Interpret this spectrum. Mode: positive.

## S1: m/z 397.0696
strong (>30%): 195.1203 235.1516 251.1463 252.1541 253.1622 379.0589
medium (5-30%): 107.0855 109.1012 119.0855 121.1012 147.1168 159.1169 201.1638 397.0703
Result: Mass differences fit H2O to 379.0589. By mass alone: 159.1169 C12H15+, 147.1168 C11H15+, 121.1012 C9H13+, 119.0855 C9H11+, 109.1012 C8H13+, 107.0855 C8H11+. tR 501 s.

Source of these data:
Source given for the study: environmental samples
Acquired on: Q Exactive
Study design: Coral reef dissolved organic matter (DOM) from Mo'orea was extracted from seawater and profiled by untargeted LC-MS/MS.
Setting: coral reef, Mo'orea
Method: Q Exactive LC-MS/MS, PPL extract
Material: seawater DOM (PPL extract)
Dataset: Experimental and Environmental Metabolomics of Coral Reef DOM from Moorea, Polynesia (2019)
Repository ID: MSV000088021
